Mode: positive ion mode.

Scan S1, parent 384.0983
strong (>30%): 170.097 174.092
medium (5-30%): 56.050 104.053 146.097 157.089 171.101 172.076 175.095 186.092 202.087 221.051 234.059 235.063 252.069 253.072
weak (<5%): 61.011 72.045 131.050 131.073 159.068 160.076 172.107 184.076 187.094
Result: Fragments with one fitting formula: 146.097 C10H12N+, 56.050 C3H6N+. Retention 18.4 min.

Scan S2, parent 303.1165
strong (>30%): 88.022 [C3H6NS+] 160.076 [C10H10NO+] 174.092
medium (5-30%): 57.071 [C4H9+] 72.045 [C3H6NO+] 84.081 [C5H10N+] 95.086 [C7H11+] 97.065 [C6H9O+] 121.102 [C9H13+] 123.081 [C8H11O+] 131.050 [C9H7O+] 132.081 [C9H10N+] 147.044 [C9H7O2+] 156.081 [C11H10N+] 170.097 171.104 172.076 [C11H10NO+] 186.091 [C12H12NO+] 188.071 [C11H10NO2+] 201.942 202.086 [C12H12NO2+] 220.043 [C11H10NO2S+ (C5H9N lost)] 234.059 [C12H12NO2S+ (C4H7N lost)] 239.000 241.236 247.056 279.091 303.120 [C16H19N2O2S+ (precursor)]
Result: Best ion formula, uncertain: C16H19N2O2S+. Another ion of the same compound would help confirm this. Retention 18.4 min.

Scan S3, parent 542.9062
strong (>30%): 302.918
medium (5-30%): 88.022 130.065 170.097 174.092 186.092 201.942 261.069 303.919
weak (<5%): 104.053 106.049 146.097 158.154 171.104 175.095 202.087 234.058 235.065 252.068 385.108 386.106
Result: Fragments with one fitting formula: 130.065 C9H8N+. Retention 18.4 min.

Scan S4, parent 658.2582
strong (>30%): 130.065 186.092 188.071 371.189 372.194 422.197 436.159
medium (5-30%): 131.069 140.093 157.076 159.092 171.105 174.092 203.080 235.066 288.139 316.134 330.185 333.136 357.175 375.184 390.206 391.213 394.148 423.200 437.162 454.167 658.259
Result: Fragments with one fitting formula: 159.092 C10H11N2+, 157.076 C10H9N2+, 130.065 C9H8N+. Often a marker: 130.065 (indole methylene); isomers are possible. Retention 18.4 min.

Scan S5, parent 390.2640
strong (>30%): 109.064 158.154 [C9H20NO+] 170.097 171.100 174.092 175.095 186.092 [C12H12NO+] 235.063
medium (5-30%): 57.071 [C4H9+] 60.057 72.045 [C3H6NO+] 89.060 111.060 130.065 [C9H8N+] 131.050 [C9H7O+] 146.097 [C10H12N+] 149.024 [C8H5O3+] 160.075 172.076 [C11H10NO+] 172.106 173.080 187.095 202.087 [C12H12NO2+] 203.090 234.059 236.053 252.068 253.073
Result: Best ion formula, uncertain: C23H36NO4+. Retention 18.4 min.

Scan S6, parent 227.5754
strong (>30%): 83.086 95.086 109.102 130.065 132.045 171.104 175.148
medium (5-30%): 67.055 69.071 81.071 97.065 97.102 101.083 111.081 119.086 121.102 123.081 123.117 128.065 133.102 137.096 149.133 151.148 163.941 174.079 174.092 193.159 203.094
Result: Not annotated. Retention 18.4 min.

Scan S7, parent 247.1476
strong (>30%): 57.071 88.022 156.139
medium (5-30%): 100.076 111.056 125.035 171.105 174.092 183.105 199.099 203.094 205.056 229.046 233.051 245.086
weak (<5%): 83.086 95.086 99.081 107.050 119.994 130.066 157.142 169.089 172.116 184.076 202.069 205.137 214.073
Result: Tentative formulas, best first: C11H23N2O2S+ (55% of fragment height). The first would be C11H22N2O2S as [M+H]+. Under C11H23N2O2S+: fragment formulas: 172.116 C9H18NS+, 156.139 C9H18NO+, 111.056 C5H7N2O+, 100.076 C5H10NO+, 88.022 C3H6NS+, 57.071 C4H9+. Retention 18.4 min.

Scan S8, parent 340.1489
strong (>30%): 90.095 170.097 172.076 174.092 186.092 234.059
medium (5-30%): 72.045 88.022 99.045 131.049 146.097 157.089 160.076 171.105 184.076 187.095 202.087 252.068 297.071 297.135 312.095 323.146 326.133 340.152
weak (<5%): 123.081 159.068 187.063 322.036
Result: Fragments with one fitting formula: 146.097 C10H12N+, 99.045 C5H7O2+, 72.045 C3H6NO+. Tentative formulas, best first: C19H22N3OS+ (63% of fragment height). Retention 18.5 min.

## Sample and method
Source given for the study: environmental samples
Study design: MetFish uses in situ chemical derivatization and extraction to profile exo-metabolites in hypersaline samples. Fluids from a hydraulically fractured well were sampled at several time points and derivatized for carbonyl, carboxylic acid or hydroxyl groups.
Sample: material: fracking fluid; method: amino acid targeted analysis
Project: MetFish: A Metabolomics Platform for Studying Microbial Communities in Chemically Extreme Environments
